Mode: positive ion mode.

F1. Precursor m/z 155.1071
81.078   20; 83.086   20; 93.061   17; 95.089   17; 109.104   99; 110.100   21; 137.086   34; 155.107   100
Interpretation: Ion formula probably C9H15O2+. tR 382 s.

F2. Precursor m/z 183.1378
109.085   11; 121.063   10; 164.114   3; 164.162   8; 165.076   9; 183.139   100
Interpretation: Composition C11H19O2+; not identified further. A better scan would help confirm this. tR 386 s.

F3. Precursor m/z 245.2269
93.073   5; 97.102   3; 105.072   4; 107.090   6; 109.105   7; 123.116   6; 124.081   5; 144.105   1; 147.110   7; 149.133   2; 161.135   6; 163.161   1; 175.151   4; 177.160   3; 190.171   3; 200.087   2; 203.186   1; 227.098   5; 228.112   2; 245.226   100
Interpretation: The ion at 123.116 would be the monomer if this is a proton-bound dimer. By mass alone: 149.133 C11H17+, 97.102 C7H13+. tR 371 s.

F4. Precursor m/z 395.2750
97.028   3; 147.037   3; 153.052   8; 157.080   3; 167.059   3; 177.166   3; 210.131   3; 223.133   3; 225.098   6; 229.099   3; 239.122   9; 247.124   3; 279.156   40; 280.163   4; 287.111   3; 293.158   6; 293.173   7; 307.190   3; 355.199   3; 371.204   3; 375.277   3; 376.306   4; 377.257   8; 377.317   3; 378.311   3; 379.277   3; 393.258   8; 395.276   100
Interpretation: Ion formula probably C21H40NaO5+. Another ion of the same compound would help confirm this. tR 388 s.
Annotated peaks: 395.276: C21H40NaO5+ (precursor) | 307.190: C16H28NaO4+ (C5H12O lost) | 293.173: C15H26NaO4+ | 279.156: C14H24NaO4+ | 223.133: C11H20NaO3+ | 153.052: C6H10NaO3+ | 97.028: C5H5O2+

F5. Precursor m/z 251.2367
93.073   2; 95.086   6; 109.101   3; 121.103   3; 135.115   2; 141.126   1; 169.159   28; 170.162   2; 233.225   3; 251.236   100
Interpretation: C17H31O+; most likely C17H30O as [M+H]+. No structure assigned. tR 381 s.
Chance of each structure for C17H30O [M+H]+: CCCCCCCCC(=O)C=CC1CCCCC1 (in silico) 0.15 | 1,5-dicyclohexylpentan-3-one, O=C(CCC1CCCCC1)CCC1CCCCC1 0.03 | other 0.82
Annotated peaks: 251.236: C17H31O+ (precursor) | 233.225: C17H29+ (H2O lost) | 169.159: C11H21O+ (C6H10 lost) | 141.126: C9H17O+ | 121.103: C9H13+ | 109.101: C8H13+ | 95.086: C7H11+

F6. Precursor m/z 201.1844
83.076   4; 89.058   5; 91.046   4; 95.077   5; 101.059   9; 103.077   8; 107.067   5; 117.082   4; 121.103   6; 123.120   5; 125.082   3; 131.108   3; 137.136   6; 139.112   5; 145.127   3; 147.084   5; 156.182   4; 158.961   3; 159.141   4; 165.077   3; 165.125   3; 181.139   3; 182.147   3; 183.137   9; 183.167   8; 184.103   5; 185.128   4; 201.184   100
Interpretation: Ion formula probably C12H25O2+. tR 375 s.

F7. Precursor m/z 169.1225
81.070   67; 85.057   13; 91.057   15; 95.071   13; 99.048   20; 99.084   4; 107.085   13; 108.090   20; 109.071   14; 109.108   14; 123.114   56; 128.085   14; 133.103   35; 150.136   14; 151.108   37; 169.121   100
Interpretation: C10H17O2+; most likely C10H16O2 as [M+H]+. No structure assigned. tR 375 s.

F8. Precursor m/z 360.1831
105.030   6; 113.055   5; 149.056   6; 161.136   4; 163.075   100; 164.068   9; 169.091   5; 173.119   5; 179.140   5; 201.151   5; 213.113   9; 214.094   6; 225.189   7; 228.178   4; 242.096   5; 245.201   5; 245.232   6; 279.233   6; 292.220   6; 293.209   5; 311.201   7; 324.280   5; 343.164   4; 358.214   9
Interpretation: [M+NH4]+ of C20H22O5; a weak lead is Di(propylene glycol) dibenzoate, CC(COCC(C)OC(=O)c1ccccc1)OC(=O)c1ccccc1 or something close to it. Likely class: Benzene and substituted derivatives. A better scan would help confirm this. tR 371 s.
Chance of each structure for C20H22O5 [M+NH4]+: Di(propylene glycol) dibenzoate, CC(COCC(C)OC(=O)c1ccccc1)OC(=O)c1ccccc1 0.25 | 2-(2-benzoyloxypropoxy)propyl benzoate, CC(COC(=O)c1ccccc1)OCC(C)OC(=O)c1ccccc1 0.10 | 3-(3-benzoyloxypropoxy)propyl benzoate, O=C(OCCCOCCCOC(=O)c1ccccc1)c1ccccc1 0.07 | 2-(1-benzoyloxypropan-2-yloxy)propyl benzoate, CC(COC(=O)c1ccccc1)OC(C)COC(=O)c1ccccc1 0.06 | other 0.52
Annotated peaks: 242.096: C18H12N+ | 213.113: C11H17O4+ | 173.119: C9H17O3+ | 163.075: C10H11O2+

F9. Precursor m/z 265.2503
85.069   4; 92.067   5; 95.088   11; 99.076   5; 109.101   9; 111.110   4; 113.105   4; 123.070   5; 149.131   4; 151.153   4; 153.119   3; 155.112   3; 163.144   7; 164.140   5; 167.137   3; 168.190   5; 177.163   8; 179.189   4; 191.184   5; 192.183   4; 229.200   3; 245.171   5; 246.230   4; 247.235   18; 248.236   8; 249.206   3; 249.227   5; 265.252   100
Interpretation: Ion formula probably C18H33O+. A better scan would help confirm this. tR 389 s.

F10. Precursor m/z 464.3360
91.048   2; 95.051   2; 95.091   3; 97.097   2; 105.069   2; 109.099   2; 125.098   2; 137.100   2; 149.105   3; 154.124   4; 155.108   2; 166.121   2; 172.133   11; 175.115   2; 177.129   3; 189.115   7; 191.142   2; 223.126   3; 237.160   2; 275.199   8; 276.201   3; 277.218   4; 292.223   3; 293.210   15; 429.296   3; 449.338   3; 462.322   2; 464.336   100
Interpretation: Ranked ion formulas (unconfirmed): C27H46NO5+ 0.53. The first would be C27H45NO5 as [M+H]+. Under C27H46NO5+: main product ions: 429.296 C27H41O4+, 293.210 C18H29O3+, 277.218 C18H29O2+, 275.199 C18H27O2+, 191.142 C13H19O+, 177.129 C12H17O+, 172.133 C9H18NO2+, 166.121 C10H16NO+, 155.108 C9H15O2+, 154.124 C9H16NO+, 105.069 C8H9+. tR 371 s.

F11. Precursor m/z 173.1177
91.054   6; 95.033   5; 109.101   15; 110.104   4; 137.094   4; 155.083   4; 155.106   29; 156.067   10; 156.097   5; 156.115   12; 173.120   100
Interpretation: Precursor loses CH2O2 + H2O to 109.101. Ranked ion formulas (unconfirmed): C9H17O3+ 0.80. The first would be C9H16O3 as [M+H]+. Under C9H17O3+: fragment formulas: 155.106 C9H15O2+, 109.101 C8H13+, 91.054 C7H7+. tR 378 s.

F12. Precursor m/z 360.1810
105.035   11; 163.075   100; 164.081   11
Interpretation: Tentatively Di(propylene glycol) dibenzoate, CC(COCC(C)OC(=O)c1ccccc1)OC(=O)c1ccccc1 (C20H22O5, [M+NH4]+). tR 370 s.
Chance of each structure for C20H22O5 [M+NH4]+: Di(propylene glycol) dibenzoate, CC(COCC(C)OC(=O)c1ccccc1)OC(=O)c1ccccc1 0.62 | 2-(2-benzoyloxypropoxy)propyl benzoate, CC(COC(=O)c1ccccc1)OCC(C)OC(=O)c1ccccc1 0.14 | 2-(1-benzoyloxypropan-2-yloxy)propyl benzoate, CC(COC(=O)c1ccccc1)OC(C)COC(=O)c1ccccc1 0.06 | 3-(3-benzoyloxypropoxy)propyl benzoate, O=C(OCCCOCCCOC(=O)c1ccccc1)c1ccccc1 0.04 | other 0.14
Annotated peaks: 163.075: C10H11O2+ | 105.035: C7H5O+

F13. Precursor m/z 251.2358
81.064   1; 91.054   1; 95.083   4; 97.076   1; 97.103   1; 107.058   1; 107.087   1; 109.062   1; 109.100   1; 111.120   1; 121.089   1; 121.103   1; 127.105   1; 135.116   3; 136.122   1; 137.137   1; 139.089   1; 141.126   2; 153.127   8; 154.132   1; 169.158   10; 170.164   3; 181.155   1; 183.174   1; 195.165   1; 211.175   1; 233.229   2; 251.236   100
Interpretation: Ion formula probably C17H31O+. tR 384 s.
Chance of each structure for C17H30O [M+H]+: CC1(C)CCCC2(C)C(CCCO)C3CCC2C31 0.13 | CCC12CCC3C(C)(C)CCCC3(C)C1COC2 0.04 | other 0.83
Annotated peaks: 251.236: C17H31O+ (precursor) | 183.174: C12H23O+ (C5H8 lost) | 169.158: C11H21O+ (C6H10 lost) | 153.127: C10H17O+ (C7H14 lost) | 141.126: C9H17O+ | 135.116: C10H15+ | 109.100: C8H13+ | 107.087: C8H11+ | 97.103: C7H13+ | 91.054: C7H7+

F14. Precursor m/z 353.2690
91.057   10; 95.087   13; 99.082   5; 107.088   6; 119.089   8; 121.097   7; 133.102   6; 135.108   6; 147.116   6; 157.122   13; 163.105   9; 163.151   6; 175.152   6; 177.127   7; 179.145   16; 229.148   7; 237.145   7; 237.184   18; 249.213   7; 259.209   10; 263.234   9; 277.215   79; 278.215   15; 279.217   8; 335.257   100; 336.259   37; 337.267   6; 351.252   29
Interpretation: Precursor loses H2O to 335.257. By mass alone: 133.102 C10H13+, 99.082 C6H11O+, 95.087 C7H11+. tR 378 s.

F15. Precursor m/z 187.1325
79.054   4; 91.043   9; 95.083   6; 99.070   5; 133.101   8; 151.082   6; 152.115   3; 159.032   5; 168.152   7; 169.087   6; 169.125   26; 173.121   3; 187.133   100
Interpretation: Composition C10H19O3+; not identified further. A better scan would help confirm this. tR 375 s.

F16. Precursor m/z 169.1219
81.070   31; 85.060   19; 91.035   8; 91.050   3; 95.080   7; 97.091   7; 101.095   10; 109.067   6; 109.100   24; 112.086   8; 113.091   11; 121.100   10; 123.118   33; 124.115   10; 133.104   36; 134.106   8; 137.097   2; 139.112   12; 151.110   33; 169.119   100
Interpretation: Precursor loses CH2O to 139.112, CH2O2 to 123.118, C2H4O2 to 109.100. By mass alone: 123.118 C9H15+, 109.067 C7H9O+. tR 374 s.

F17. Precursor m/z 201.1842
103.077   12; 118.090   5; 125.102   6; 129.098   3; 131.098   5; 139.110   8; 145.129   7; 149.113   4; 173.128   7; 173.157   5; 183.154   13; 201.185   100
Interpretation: Ion formula probably C12H25O2+. tR 377 s.

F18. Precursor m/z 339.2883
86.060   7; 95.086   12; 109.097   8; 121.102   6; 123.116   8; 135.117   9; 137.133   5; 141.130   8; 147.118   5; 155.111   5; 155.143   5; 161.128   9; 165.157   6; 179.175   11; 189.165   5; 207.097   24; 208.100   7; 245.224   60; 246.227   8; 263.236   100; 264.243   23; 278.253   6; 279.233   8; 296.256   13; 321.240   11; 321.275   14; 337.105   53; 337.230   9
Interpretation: Ion formula probably C21H39O3+. tR 381 s.
Annotated peaks: 279.233: C18H31O2+ (C3H8O lost) | 263.236: C18H31O+ (C3H8O2 lost) | 245.224: C18H29+ (C3H10O3 lost) | 155.143: C10H19O+ | 147.118: C11H15+ | 137.133: C10H17+ | 135.117: C10H15+ | 123.116: C9H15+ | 121.102: C9H13+ | 95.086: C7H11+

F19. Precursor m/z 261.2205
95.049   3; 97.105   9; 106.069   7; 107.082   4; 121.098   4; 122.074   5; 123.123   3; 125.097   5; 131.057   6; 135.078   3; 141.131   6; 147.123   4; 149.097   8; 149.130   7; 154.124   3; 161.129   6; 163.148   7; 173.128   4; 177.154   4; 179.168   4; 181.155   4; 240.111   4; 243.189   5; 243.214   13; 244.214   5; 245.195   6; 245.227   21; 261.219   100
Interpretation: Ion formula probably C18H29O+. tR 384 s.

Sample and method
Organism: Homo sapiens
Instrument: maXis
Preparation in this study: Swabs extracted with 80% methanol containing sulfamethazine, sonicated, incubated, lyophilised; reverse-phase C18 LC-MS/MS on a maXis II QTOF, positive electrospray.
Clinical group: deceased
Method: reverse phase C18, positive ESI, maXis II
Material: skin swab
Extract: 80% methanol
Treatment: decomposition of donor body outdoors
Title: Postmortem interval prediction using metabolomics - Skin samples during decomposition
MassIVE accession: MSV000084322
